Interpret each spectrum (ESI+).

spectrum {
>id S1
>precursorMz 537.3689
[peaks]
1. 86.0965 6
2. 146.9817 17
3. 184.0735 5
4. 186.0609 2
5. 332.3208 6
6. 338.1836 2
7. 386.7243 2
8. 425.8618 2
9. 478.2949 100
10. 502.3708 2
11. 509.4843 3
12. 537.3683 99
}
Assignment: Losses from the precursor: C3H9N to 478.2949. No confident formula. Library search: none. tR 280 s. Energy setting: 23.

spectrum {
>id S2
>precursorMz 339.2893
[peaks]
1. 57.0699 2 "C4H9+"
2. 69.0698 2 "C5H9+"
3. 72.9882 1
4. 81.0699 2 "C6H9+"
5. 83.0854 3 "C6H11+"
6. 95.0855 2 "C7H11+"
7. 109.1011 2 "C8H13+"
8. 111.1168 1 "C8H15+"
9. 123.1169 1 "C9H15+"
10. 135.1171 3 "C10H15+"
11. 175.0823 1
12. 195.0908 1
13. 265.2524 3 "C18H33O+ loss of C3H6O2"
14. 339.2893 100 "precursor"
}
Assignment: The ion is C21H39O3+. (p = 1.00). tR 284 s. Energy setting: 23.

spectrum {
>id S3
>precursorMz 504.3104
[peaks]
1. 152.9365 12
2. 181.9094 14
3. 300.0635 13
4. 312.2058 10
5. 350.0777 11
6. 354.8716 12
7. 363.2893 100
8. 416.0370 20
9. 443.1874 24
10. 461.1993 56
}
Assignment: Ion formula probably C25H47NO7P+. A better scan would help confirm this. Much of the strong signal is not assigned to this ion. The spectrum may be mixed. tR 267 s. Energy setting: 23.

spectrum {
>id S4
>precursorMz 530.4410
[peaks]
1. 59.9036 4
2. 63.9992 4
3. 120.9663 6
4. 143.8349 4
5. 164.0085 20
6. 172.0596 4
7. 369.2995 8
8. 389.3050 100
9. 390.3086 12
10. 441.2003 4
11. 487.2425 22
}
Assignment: Ion formula probably C30H60NO6+. Much of the strong signal is not assigned to this ion. The spectrum may be mixed. tR 291 s. Energy setting: 23.

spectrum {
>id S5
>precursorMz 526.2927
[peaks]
1. 81.9071 4
2. 89.0597 7
3. 95.9055 5
4. 133.0858 12
5. 164.0082 18 "C2H8NNaO4P+"
6. 177.1126 9
7. 184.0733 7
8. 320.7218 4
9. 327.2016 18
10. 385.2738 100
11. 427.0663 4
12. 483.2481 46 "C23H41NaO7P+ loss of C2H5N"
13. 509.4052 9
14. 526.2881 54 "precursor"
}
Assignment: Ion formula probably C25H46NNaO7P+. (p = 0.57). tR 269 s. Energy setting: 23.

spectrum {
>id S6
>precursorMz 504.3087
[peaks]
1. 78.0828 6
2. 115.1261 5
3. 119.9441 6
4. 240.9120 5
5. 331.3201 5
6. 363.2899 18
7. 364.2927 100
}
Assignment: Ion formula probably C25H47NO7P+. tR 274 s. Energy setting: 23.

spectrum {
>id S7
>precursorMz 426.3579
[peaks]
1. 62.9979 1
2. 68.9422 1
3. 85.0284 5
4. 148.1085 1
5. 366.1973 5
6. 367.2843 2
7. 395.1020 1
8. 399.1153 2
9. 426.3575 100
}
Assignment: Ion formula probably C25H48NO4+. tR 278 s. Energy setting: 23.

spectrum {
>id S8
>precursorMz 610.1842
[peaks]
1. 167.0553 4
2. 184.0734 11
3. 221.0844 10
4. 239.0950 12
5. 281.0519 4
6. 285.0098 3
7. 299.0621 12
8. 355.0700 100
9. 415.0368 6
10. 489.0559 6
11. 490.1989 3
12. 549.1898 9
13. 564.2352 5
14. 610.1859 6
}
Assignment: Reads as siloxane background ion. (p = 0.95). tR 272 s. Energy setting: 23.

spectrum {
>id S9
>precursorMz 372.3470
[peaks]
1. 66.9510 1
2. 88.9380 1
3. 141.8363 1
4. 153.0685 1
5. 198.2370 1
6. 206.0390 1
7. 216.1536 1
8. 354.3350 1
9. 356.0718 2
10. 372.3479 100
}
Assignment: Ion formula probably C22H46NO3+. A better scan would help confirm this. tR 278 s. Energy setting: 23.

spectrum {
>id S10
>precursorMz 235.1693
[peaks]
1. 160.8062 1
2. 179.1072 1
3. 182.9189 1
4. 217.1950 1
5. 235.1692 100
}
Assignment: Ion formula probably C15H23O2+. tR 279 s. Energy setting: 23.

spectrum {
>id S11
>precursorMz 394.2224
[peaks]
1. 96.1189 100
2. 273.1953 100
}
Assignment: Ion formula probably C21H32NO6+. A better scan would help confirm this. tR 290 s. Energy setting: 23.

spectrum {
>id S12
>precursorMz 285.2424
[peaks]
1. 57.0335 3 "C3H5O+"
2. 62.0175 2
3. 71.0855 3 "C5H11+"
4. 92.1166 2
5. 95.0856 5 "C7H11+"
6. 211.2059 5 "C14H27O+ loss of C3H6O2"
7. 229.2171 6 "C14H29O2+ loss of C3H4O"
8. 243.1737 5
9. 285.2425 100 "precursor"
}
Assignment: Ion formula probably C17H33O3+. (p = 0.88). tR 283 s. Energy setting: 23.

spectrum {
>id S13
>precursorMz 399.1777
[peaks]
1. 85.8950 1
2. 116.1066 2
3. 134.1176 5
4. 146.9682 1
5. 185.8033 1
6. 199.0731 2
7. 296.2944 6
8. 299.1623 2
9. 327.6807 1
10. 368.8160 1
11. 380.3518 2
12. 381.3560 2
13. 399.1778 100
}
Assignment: Ion formula probably C21H28NaO6+. This ion alone may not settle the call. tR 278 s. Energy setting: 23.

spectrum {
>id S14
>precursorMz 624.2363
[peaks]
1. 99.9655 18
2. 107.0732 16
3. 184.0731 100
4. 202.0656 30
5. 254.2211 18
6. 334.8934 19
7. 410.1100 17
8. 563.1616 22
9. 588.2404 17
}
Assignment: No confident formula. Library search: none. tR 266 s. Energy setting: 23.

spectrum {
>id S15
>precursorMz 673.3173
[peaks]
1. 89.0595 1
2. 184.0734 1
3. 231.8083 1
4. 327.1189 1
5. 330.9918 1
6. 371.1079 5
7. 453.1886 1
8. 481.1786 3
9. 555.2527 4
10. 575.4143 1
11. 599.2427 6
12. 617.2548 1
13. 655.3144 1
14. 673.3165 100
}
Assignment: Losses from the precursor: C4H8 to 617.2548. No confident formula. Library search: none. tR 286 s. Energy setting: 23.

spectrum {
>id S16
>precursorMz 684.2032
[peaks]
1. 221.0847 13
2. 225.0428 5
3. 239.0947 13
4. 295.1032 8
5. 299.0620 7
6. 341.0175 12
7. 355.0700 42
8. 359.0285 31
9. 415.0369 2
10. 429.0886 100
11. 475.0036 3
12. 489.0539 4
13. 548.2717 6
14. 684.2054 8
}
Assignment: Reads as siloxane background ion. (p = 0.95). tR 273 s. Energy setting: 23.

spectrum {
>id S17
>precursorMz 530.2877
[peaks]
1. 57.0025 11
2. 57.0335 14 "C3H5O+"
3. 62.9371 11
4. 103.0390 47 "C4H7O3+"
5. 104.1072 24 "C5H14NO+"
6. 195.8346 12
7. 203.0704 12 "C12H11O3+"
8. 269.2261 14 "C20H29+"
9. 278.8553 10
10. 389.2689 100 "C24H37O4+"
11. 389.2968 50
12. 471.2465 58
13. 526.6459 10
}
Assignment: Ion formula probably C26H45NO8P+. A better scan would help confirm this. (p = 0.70). tR 268 s. Energy setting: 23.

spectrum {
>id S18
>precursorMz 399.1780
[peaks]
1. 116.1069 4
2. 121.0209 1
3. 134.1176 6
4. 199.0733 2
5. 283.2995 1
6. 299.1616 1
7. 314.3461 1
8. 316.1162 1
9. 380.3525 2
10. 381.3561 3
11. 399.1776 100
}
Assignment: Ion formula probably C21H28NaO6+. This ion alone may not settle the call. tR 288 s. Energy setting: 23.

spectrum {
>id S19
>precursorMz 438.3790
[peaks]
1. 87.9721 29
2. 133.0858 39
3. 350.8162 37
4. 361.9296 35
5. 416.2412 33
6. 421.3528 100 "C23H49O6+ loss of NH3"
}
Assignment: Likely formula C23H48O6 ([M+NH4]+, ion C23H52NO6+). A better scan would help confirm this. (p = 0.80). tR 265 s. Energy setting: 23.
Ranked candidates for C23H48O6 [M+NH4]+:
  2-[2-[2-[2-(2-tridecoxyethoxy)ethoxy]ethoxy]ethoxy]ethanol, CCCCCCCCCCCCCOCCOCCOCCOCCOCCO, p=18%
  not listed, p=82%

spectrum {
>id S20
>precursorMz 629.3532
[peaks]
1. 92.1180 8
2. 105.0548 8 "C4H9O3+"
3. 113.0966 10 "C7H13O+"
4. 173.9784 9
5. 184.0733 14 "C9H12O4+•"
6. 267.3329 9
7. 313.0189 100 "C12H9O10+"
8. 355.7701 9
9. 369.0809 37
10. 426.1086 9
11. 430.9294 9
12. 439.1694 26
13. 555.2541 35
}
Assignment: Ion formula probably C32H53O12+. This ion alone may not settle the call. (p = 0.82). tR 282 s. Energy setting: 23.

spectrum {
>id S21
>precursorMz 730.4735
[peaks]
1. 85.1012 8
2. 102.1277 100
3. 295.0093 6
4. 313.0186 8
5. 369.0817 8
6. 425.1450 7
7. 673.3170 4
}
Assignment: No confident formula. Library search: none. tR 276 s. Energy setting: 23.

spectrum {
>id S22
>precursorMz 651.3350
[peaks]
1. 184.0732 1 "C9H12O4+•"
2. 503.1888 1
3. 533.2722 1 "C27H42NaO9+"
4. 577.2615 5 "C28H42NaO11+ loss of C4H10O"
5. 595.2732 1 "C28H44NaO12+ loss of C4H8"
6. 651.3347 100 "precursor"
}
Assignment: Ion formula probably C32H52NaO12+. (p = 0.51). tR 275 s. Energy setting: 23.

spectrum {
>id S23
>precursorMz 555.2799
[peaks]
1. 223.0237 25 "C10H7O6+"
2. 249.0029 23
3. 251.0183 6 "C11H7O7+"
4. 267.0134 25 "C11H7O8+"
5. 276.9976 8
6. 295.0085 100 "C12H7O9+"
7. 305.0659 4
8. 312.9959 3
9. 313.0188 57 "C12H9O10+"
10. 323.0763 13 "C15H15O8+"
11. 351.0717 6
12. 369.0816 8 "C16H17O10+"
13. 379.1374 3
14. 482.1722 2
}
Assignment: Ion formula probably C28H43O11+. (p = 0.53). tR 274 s. Energy setting: 23.

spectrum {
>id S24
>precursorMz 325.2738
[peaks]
1. 51.9818 2
2. 69.0698 3 "C5H9+"
3. 71.9768 2
4. 83.0855 4 "C6H11+"
5. 105.0700 3 "C8H9+"
6. 142.9400 2
7. 186.0296 2
8. 221.0979 2
9. 233.2257 3 "C17H29+ loss of C3H8O3"
10. 251.2374 5 "C17H31O+ loss of C3H6O2"
11. 325.2738 100 "precursor"
}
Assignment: A weak lead: MG 17:1, C20H38O4, [M+H-H2O]+. A better scan would help confirm this. (p = 0.51) The spectrum may be mixed. tR 269 s. Energy setting: 23.

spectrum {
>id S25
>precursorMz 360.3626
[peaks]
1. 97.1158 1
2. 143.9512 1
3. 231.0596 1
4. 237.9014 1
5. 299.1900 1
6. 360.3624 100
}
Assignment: Ion formula probably C25H46N+. tR 265 s. Energy setting: 23.

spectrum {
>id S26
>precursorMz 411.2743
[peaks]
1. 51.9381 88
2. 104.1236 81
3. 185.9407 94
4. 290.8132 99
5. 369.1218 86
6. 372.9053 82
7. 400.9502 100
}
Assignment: Ion formula probably C23H39O6+. This ion alone may not settle the call. Much of the strong signal is not assigned to this ion. tR 285 s. Energy setting: 23.

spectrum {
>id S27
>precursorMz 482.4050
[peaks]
1. 89.0598 29
2. 133.0860 70
3. 151.1460 19
4. 166.1885 20
5. 283.1747 100 "C12H27O7+"
6. 295.0079 45
7. 296.0119 26
8. 311.0069 18
9. 339.2900 25
10. 341.2961 64
11. 406.0268 19
12. 465.3775 79 "C25H53O7+ loss of NH3"
}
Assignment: Likely formula C25H52O7 ([M+NH4]+, ion C25H56NO7+). A better scan would help confirm this. (p = 0.88) The spectrum may be mixed. tR 279 s. Energy setting: 23.
Ranked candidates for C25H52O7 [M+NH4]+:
  CCCCCCCCCCCCCOCCOCCOCCOCCOCCOCCO, p=20%
  CCCCCCCCCCCC(C)OCCOCCOCCOCCOCCOCCO (in silico), p=9%
  not listed, p=71%

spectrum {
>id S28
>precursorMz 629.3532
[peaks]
1. 115.1098 29
2. 212.1627 29
3. 295.0087 100 "C12H7O9+"
4. 307.9207 32
5. 313.0191 97 "C12H9O10+"
6. 469.4987 33
7. 503.6773 33
}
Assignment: Ion formula probably C32H53O12+. This ion alone may not settle the call. (p = 0.72). tR 271 s. Energy setting: 23.

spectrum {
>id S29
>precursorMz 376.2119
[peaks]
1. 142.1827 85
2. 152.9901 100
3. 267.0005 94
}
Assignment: Ion formula probably C21H30NO5+. A better scan would help confirm this. tR 271 s. Energy setting: 23.

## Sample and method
Organism: Homo sapiens
MS platform: Thermo Orbitrap Exploris 240
Preparation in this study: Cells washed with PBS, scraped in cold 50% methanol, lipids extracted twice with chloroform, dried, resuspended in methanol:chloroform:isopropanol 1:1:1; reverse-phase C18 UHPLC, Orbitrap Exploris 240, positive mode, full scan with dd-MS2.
Run details: material: cultured fibroblast cells; treatment: HCMV infection (TB40/E-GFP); strain: HFF-hTERT fibroblasts; time: 72 hours post infection; sample source: Primary human fibroblast cells (HFF)
Data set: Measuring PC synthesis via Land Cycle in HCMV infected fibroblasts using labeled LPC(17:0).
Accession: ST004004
